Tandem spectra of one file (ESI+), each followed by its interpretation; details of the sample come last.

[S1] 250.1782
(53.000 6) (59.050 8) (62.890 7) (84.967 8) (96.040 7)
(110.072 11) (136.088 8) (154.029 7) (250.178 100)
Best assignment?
Tentative composition C13H25NNaO2+. Another ion of the same compound would help confirm this. tR 7.5 min.

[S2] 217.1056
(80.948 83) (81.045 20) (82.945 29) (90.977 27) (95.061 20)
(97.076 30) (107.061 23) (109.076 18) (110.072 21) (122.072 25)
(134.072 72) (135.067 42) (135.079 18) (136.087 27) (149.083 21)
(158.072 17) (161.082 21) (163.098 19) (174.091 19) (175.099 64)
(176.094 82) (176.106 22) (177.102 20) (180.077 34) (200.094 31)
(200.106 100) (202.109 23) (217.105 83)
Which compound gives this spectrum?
Small ions: 163.098 C8H11N4+, 161.082 C8H9N4+, 149.083 C7H9N4+, 136.087 C7H10N3+, 135.067 C6H7N4+, 134.072 C7H8N3+, 122.072 C6H8N3+, 110.072 C5H8N3+, 109.076 C6H9N2+, 107.061 C6H7N2+, 97.076 C5H9N2+, 95.061 C5H7N2+, 81.045 C4H5N2+. Commonly read as 110.072 (histidine immonium), though other structures fit. tR 7.6 min.

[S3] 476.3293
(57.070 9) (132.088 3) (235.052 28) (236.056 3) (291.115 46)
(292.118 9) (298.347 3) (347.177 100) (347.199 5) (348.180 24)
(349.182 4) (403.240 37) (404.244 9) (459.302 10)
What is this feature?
[M+NH4]+ of C28H43O3P; best candidate, uncertain: bis(2,4-ditert-butylphenyl) hydrogen phosphite, CC(C)(C)c1ccc(OP(O)Oc2ccc(C(C)(C)C)cc2C(C)(C)C)c(C(C)(C)C)c1. tR 7.5 min.
Chance of each structure for C28H43O3P [M+NH4]+: 0.58 bis(2,4-ditert-butylphenyl) hydrogen phosphite, CC(C)(C)c1ccc(OP(O)Oc2ccc(C(C)(C)C)cc2C(C)(C)C)c(C(C)(C)C)c1 | 0.42 none of these
Peaks: m/z 459.302 C28H44O3P+ loss of NH3 | m/z 403.240 C24H36O3P+ loss of C4H11N | m/z 347.177 C20H28O3P+ loss of C8H19N | m/z 291.115 C16H20O3P+ loss of C12H27N | m/z 235.052 C12H12O3P+ | m/z 57.070 C4H9+

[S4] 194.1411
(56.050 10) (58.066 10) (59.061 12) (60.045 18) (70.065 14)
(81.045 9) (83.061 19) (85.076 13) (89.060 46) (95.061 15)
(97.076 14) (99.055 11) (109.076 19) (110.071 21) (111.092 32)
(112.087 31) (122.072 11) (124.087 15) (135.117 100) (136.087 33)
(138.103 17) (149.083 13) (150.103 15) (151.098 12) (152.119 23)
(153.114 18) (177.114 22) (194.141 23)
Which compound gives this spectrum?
Tentative composition C9H16N5+. This spectrum alone may not be enough to confirm it. tR 7.8 min.
Peaks: m/z 194.141 C9H16N5+ precursor | m/z 153.114 C7H13N4+ loss of C2H3N | m/z 152.119 C8H14N3+ loss of CH2N2 | m/z 151.098 C7H11N4+ loss of C2H5N | m/z 150.103 C8H12N3+ loss of CH4N2 | m/z 149.083 C7H9N4+ loss of C2H7N | m/z 138.103 C7H12N3+ loss of C2H4N2 | m/z 136.087 C7H10N3+ loss of C2H6N2 | m/z 124.087 C6H10N3+ loss of C3H6N2 | m/z 122.072 C6H8N3+ loss of C3H8N2 | m/z 112.087 C5H10N3+ loss of C4H6N2 | m/z 111.092 C6H11N2+ loss of C3H5N3 | m/z 110.071 C5H8N3+ loss of C4H8N2 | m/z 109.076 C6H9N2+ loss of C3H7N3 | m/z 97.076 C5H9N2+ loss of C4H7N3 | m/z 95.061 C5H7N2+ loss of C4H9N3 | m/z 85.076 C4H9N2+ loss of C5H7N3 | m/z 83.061 C4H7N2+ loss of C5H9N3 | m/z 81.045 C4H5N2+ loss of C5H11N3 | m/z 70.065 C4H8N+ loss of C5H8N4 | m/z 59.061 C2H7N2+ loss of C7H9N3 | m/z 58.066 C3H8N+ loss of C6H8N4 | m/z 56.050 C3H6N+ loss of C6H10N4

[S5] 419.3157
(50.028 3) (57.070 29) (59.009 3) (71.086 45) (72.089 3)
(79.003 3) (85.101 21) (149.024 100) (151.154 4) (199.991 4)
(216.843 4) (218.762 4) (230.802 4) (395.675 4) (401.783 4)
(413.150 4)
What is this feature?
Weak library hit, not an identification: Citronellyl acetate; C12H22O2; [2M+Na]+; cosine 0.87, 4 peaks. Formula candidates: C26H43O4+ 0.82. Top candidate: [M+H]+ of C26H42O4. If C26H43O4+: fragment formulas: 149.024 C8H5O3+, 85.101 C6H13+, 71.086 C5H11+, 57.070 C4H9+. tR 7.8 min.

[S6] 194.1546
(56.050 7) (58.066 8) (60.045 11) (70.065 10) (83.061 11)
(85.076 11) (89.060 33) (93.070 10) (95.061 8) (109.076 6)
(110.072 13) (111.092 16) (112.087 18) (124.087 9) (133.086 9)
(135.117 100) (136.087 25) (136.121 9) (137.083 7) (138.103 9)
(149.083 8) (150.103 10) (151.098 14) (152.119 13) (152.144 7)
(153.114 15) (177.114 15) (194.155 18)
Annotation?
Tentative composition C12H20NO+. This spectrum alone may not be enough to confirm it. tR 7.6 min.

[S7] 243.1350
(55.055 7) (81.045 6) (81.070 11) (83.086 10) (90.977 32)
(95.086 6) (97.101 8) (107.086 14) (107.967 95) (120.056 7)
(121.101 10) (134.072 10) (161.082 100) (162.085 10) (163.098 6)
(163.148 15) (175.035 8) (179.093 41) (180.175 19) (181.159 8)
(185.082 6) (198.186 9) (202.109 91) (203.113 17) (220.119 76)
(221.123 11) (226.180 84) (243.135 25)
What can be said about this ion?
Tentative composition C12H15N6+. Another ion of the same compound would help confirm this. Much of the strong signal is not assigned to this ion. tR 7.6 min.

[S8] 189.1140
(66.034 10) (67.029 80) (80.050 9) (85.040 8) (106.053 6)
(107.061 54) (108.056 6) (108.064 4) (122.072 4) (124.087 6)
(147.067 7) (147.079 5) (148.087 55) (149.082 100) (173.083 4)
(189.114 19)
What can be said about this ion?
Tentative composition C10H13N4+. This scan alone may not settle the call. tR 7.8 min.
Peaks: m/z 189.114 C10H13N4+ precursor | m/z 173.083 C9H9N4+ loss of CH4 | m/z 149.082 C7H9N4+ loss of C3H4 | m/z 148.087 C8H10N3+ loss of C2H3N | m/z 147.067 C7H7N4+ loss of C3H6 | m/z 124.087 C6H10N3+ loss of C4H3N | m/z 108.056 C5H6N3+ loss of C5H7N | m/z 107.061 C6H7N2+ loss of C4H6N2 | m/z 80.050 C5H6N+ loss of C5H7N3 | m/z 67.029 C3H3N2+ loss of C7H10N2 | m/z 66.034 C4H4N+ loss of C6H9N3

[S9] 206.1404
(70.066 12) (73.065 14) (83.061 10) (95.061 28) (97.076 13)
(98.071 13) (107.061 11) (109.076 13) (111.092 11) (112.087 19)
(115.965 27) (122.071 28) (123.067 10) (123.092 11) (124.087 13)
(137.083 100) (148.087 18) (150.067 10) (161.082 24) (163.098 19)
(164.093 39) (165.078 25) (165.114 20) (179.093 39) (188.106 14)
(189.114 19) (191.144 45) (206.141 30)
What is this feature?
Tentative composition C10H16N5+. tR 7.7 min.
Peaks: m/z 206.141 C10H16N5+ precursor | m/z 189.114 C10H13N4+ loss of NH3 | m/z 188.106 C10H12N4+• | m/z 165.114 C8H13N4+ loss of C2H3N | m/z 164.093 C7H10N5+ loss of C3H6 | m/z 163.098 C8H11N4+ loss of C2H5N | m/z 161.082 C8H9N4+ loss of C2H7N | m/z 148.087 C8H10N3+ loss of C2H6N2 | m/z 137.083 C6H9N4+ loss of C4H7N | m/z 124.087 C6H10N3+ loss of C4H6N2 | m/z 123.092 C7H11N2+ loss of C3H5N3 | m/z 123.067 C5H7N4+ loss of C5H9N | m/z 122.071 C6H8N3+ loss of C4H8N2 | m/z 112.087 C5H10N3+ loss of C5H6N2 | m/z 111.092 C6H11N2+ loss of C4H5N3 | m/z 109.076 C6H9N2+ loss of C4H7N3 | m/z 107.061 C6H7N2+ loss of C4H9N3 | m/z 98.071 C4H8N3+ loss of C6H8N2 | m/z 97.076 C5H9N2+ loss of C5H7N3 | m/z 95.061 C5H7N2+ loss of C5H9N3 | m/z 83.061 C4H7N2+ loss of C6H9N3 | m/z 70.066 C4H8N+ loss of C6H8N4

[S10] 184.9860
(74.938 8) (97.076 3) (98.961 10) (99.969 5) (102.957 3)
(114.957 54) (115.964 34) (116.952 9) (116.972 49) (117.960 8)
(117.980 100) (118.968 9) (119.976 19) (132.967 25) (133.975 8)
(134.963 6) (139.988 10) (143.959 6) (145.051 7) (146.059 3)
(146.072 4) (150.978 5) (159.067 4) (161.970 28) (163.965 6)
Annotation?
Likely inorganic or metal-containing ion. tR 7.7 min.

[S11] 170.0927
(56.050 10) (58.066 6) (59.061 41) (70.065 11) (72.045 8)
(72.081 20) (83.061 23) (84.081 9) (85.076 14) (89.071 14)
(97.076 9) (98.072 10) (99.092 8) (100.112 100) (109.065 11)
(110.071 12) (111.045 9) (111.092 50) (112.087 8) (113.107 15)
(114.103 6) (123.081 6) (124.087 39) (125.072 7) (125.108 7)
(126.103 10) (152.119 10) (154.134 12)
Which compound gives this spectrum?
Ion C7H12N3O2+, likely [M+H]+ of C7H11N3O2; structure open. tR 7.6 min.
Chance of each structure: 0.06 1-Methyl-L-histidine, Cn1cnc(CC(N)C(=O)O)c1 as [M+H]+ | 0.06 3-methylhistidine, C[n+]1c[nH]cc1CC(N)C(=O)O as [M+H]+ | 0.04 2-(1H-imidazol-5-ylmethylamino)propanoic acid, CC(NCc1cnc[nH]1)C(=O)O as [M+H]+ | 0.84 none of these
Peaks: m/z 126.103 C6H12N3+ loss of CO2 | m/z 125.072 C6H9N2O+ loss of CH3NO | m/z 124.087 C6H10N3+ loss of CH2O2 | m/z 114.103 C5H12N3+ loss of C2O2 | m/z 112.087 C5H10N3+ loss of C2H2O2 | m/z 111.092 C6H11N2+ loss of CHNO2 | m/z 111.045 C6H7O2+ loss of CH5N3 | m/z 110.071 C5H8N3+ loss of C2H4O2 | m/z 99.092 C5H11N2+ loss of C2HNO2 | m/z 98.072 C4H8N3+ loss of C3H4O2 | m/z 97.076 C5H9N2+ loss of C2H3NO2 | m/z 89.071 C3H9N2O+ loss of C4H3NO | m/z 85.076 C4H9N2+ loss of C3H3NO2 | m/z 84.081 C5H10N+ loss of C2H2N2O2 | m/z 83.061 C4H7N2+ loss of C3H5NO2 | m/z 72.081 C4H10N+ loss of C3H2N2O2 | m/z 72.045 C3H6NO+ loss of C4H6N2O | m/z 70.065 C4H8N+ loss of C3H4N2O2 | m/z 59.061 C2H7N2+ loss of C5H5NO2 | m/z 58.066 C3H8N+ loss of C4H4N2O2 | m/z 56.050 C3H6N+ loss of C4H6N2O2

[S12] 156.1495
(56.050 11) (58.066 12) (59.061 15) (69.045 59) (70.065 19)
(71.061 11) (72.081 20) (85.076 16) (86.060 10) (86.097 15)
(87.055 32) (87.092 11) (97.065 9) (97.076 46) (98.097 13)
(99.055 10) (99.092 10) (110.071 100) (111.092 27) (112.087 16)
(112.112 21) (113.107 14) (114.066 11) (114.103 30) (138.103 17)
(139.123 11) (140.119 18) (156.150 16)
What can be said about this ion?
Ion C8H18N3+, likely [M+H]+ of C8H17N3; structure open. tR 7.8 min.
Peaks: m/z 156.150 C8H18N3+ precursor | m/z 140.119 C7H14N3+ loss of CH4 | m/z 139.123 C8H15N2+ loss of NH3 | m/z 114.103 C5H12N3+ loss of C3H6 | m/z 113.107 C6H13N2+ loss of C2H5N | m/z 112.112 C7H14N+ loss of CH4N2 | m/z 112.087 C5H10N3+ loss of C3H8 | m/z 111.092 C6H11N2+ loss of C2H7N | m/z 99.092 C5H11N2+ loss of C3H7N | m/z 98.097 C6H12N+ loss of C2H6N2 | m/z 97.076 C5H9N2+ loss of C3H9N | m/z 87.092 C4H11N2+ loss of C4H7N | m/z 86.097 C5H12N+ loss of C3H6N2 | m/z 85.076 C4H9N2+ loss of C4H9N | m/z 72.081 C4H10N+ loss of C4H8N2 | m/z 71.061 C3H7N2+ loss of C5H11N | m/z 70.065 C4H8N+ loss of C4H10N2 | m/z 69.045 C3H5N2+ loss of C5H13N | m/z 59.061 C2H7N2+ loss of C6H11N | m/z 58.066 C3H8N+ loss of C5H10N2 | m/z 56.050 C3H6N+ loss of C5H12N2

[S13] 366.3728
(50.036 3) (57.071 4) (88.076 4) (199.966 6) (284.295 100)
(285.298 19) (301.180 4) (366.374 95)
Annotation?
Likely N-cyclohexyloctadecanamide, CCCCCCCCCCCCCCCCCC(=O)NC1CCCCC1 or a close isomer (C24H47NO, [M+H]+). tR 7.9 min.
Chance of each structure for C24H47NO [M+H]+: 0.77 N-cyclohexyloctadecanamide, CCCCCCCCCCCCCCCCCC(=O)NC1CCCCC1 | 0.23 none of these
Peaks: m/z 366.374 C24H48NO+ precursor | m/z 284.295 C18H38NO+ loss of C6H10

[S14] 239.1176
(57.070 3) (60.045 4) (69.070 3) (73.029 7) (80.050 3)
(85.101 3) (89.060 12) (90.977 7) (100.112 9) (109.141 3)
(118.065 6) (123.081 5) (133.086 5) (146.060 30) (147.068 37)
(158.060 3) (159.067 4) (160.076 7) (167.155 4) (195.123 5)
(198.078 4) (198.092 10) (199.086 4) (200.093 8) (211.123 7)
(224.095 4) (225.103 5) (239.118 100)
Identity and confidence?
Ion C15H15N2O+, likely [M+H]+ of C15H14N2O; structure open. This scan alone may not settle the call. tR 7.5 min.
Peaks: m/z 239.118 C15H15N2O+ precursor | m/z 225.103 C14H13N2O+ loss of CH2 | m/z 224.095 C14H12N2O+• | m/z 211.123 C14H15N2+ loss of CO | m/z 198.092 C13H12NO+ loss of C2H3N | m/z 160.076 C10H10NO+ loss of C5H5N | m/z 158.060 C10H8NO+ loss of C5H7N | m/z 147.068 C9H9NO+• | m/z 146.060 C9H8NO+ loss of C6H7N | m/z 123.081 C8H11O+ loss of C7H4N2 | m/z 118.065 C8H8N+ loss of C7H7NO | m/z 80.050 C5H6N+ loss of C10H9NO | m/z 69.070 C5H9+ loss of C10H6N2O | m/z 60.045 C2H6NO+ loss of C13H9N | m/z 57.070 C4H9+ loss of C11H6N2O

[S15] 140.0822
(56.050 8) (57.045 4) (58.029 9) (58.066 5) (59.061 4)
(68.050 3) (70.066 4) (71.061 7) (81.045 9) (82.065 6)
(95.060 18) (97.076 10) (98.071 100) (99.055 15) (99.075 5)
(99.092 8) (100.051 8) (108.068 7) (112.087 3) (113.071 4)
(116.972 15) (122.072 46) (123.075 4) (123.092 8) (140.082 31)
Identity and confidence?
Ion C6H10N3O+, likely [M+H]+ of C6H9N3O; structure open. tR 7.8 min.
Peaks: m/z 140.082 C6H10N3O+ precursor | m/z 122.072 C6H8N3+ loss of H2O | m/z 113.071 C5H9N2O+ loss of HCN | m/z 100.051 C3H6N3O+ loss of C3H4 | m/z 99.055 C4H7N2O+ loss of C2H3N | m/z 98.071 C4H8N3+ loss of C2H2O | m/z 97.076 C5H9N2+ loss of HNCO | m/z 95.060 C5H7N2+ loss of CH3NO | m/z 82.065 C5H8N+ loss of CH2N2O | m/z 81.045 C4H5N2+ loss of C2H5NO | m/z 71.061 C3H7N2+ loss of C3H3NO | m/z 70.066 C4H8N+ loss of C2H2N2O | m/z 58.066 C3H8N+ loss of C3H2N2O | m/z 58.029 C2H4NO+ loss of C4H6N2 | m/z 57.045 C2H5N2+ loss of C4H5NO | m/z 56.050 C3H6N+ loss of C3H4N2O

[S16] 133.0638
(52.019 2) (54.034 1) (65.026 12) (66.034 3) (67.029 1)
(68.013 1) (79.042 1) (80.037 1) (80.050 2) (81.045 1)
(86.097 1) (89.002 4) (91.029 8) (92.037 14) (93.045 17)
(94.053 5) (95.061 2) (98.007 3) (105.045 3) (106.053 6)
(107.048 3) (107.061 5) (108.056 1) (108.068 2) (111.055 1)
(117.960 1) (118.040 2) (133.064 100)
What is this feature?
Losses from the precursor: HCN to 106.053. Small ions: 118.040 C6H4N3+, 105.045 C6H5N2+, 93.045 C5H5N2+, 91.029 C5H3N2+, 67.029 C3H3N2+, 66.034 C4H4N+. tR 7.8 min.

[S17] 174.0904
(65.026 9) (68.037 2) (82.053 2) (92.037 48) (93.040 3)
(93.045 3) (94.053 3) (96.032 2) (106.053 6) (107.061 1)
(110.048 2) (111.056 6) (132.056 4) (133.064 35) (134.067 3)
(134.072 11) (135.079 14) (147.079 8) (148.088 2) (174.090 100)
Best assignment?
Losses from the precursor: HCN to 147.079. Small ions: 134.072 C7H8N3+, 132.056 C7H6N3+. tR 7.5 min.

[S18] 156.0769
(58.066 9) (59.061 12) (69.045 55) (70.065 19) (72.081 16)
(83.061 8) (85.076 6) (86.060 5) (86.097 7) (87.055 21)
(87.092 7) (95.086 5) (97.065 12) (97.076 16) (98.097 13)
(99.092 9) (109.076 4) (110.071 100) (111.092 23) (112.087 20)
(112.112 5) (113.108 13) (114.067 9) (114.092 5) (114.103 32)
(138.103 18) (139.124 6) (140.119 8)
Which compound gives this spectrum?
[M+H]+ of C6H9N3O2; best candidate, uncertain: histidine, NC(Cc1c[nH]cn1)C(=O)O. tR 7.6 min.
Chance of each structure for C6H9N3O2 [M+H]+: 0.62 histidine, NC(Cc1c[nH]cn1)C(=O)O | 0.38 none of these
Peaks: m/z 114.067 C4H8N3O+ loss of C2H2O | m/z 112.087 C5H10N3+ loss of CO2 | m/z 110.071 C5H8N3+ loss of CH2O2 | m/z 97.076 C5H9N2+ loss of CHNO2 | m/z 87.055 C3H7N2O+ loss of C3H3NO | m/z 86.060 C4H8NO+ loss of C2H2N2O | m/z 85.076 C4H9N2+ loss of C2HNO2 | m/z 83.061 C4H7N2+ loss of C2H3NO2 | m/z 72.081 C4H10N+ loss of C2N2O2 | m/z 70.065 C4H8N+ loss of C2H2N2O2 | m/z 69.045 C3H5N2+ loss of C3H5NO2 | m/z 59.061 C2H7N2+ loss of C4H3NO2 | m/z 58.066 C3H8N+ loss of C3H2N2O2

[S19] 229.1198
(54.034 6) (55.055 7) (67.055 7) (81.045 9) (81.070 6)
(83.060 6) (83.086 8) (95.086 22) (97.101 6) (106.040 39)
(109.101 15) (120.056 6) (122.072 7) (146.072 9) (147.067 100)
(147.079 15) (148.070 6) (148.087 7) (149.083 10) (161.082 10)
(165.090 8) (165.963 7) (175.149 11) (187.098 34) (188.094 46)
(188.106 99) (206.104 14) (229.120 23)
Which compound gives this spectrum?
Tentative composition C11H13N6+. This spectrum alone may not be enough to confirm it. tR 7.8 min.
Peaks: m/z 229.120 C11H13N6+ precursor | m/z 188.106 C10H12N4+• | m/z 188.094 C9H10N5+ loss of C2H3N | m/z 187.098 C10H11N4+ loss of CH2N2 | m/z 161.082 C8H9N4+ loss of C3H4N2 | m/z 149.083 C7H9N4+ loss of C4H4N2 | m/z 148.087 C8H10N3+ loss of C3H3N3 | m/z 147.079 C8H9N3+• | m/z 147.067 C7H7N4+ loss of C4H6N2 | m/z 146.072 C8H8N3+ loss of C3H5N3 | m/z 122.072 C6H8N3+ loss of C5H5N3 | m/z 120.056 C6H6N3+ loss of C5H7N3 | m/z 106.040 C5H4N3+ loss of C6H9N3 | m/z 95.086 C7H11+ loss of C4H2N6 | m/z 83.060 C4H7N2+ loss of C7H6N4 | m/z 81.070 C6H9+ loss of C5H4N6 | m/z 81.045 C4H5N2+ loss of C7H8N4 | m/z 67.055 C5H7+ loss of C6H6N6 | m/z 55.055 C4H7+ loss of C7H6N6 | m/z 54.034 C3H4N+ loss of C8H9N5

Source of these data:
Source: Mus musculus
Acquired on: Q Exactive
Preparation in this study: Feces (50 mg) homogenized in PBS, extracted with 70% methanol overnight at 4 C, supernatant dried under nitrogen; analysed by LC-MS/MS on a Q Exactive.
Material: feces
Treatment: mono-colonized with Bacteroides cellulosilyticus
Title: Mono-Colonized GF Reporter Mice
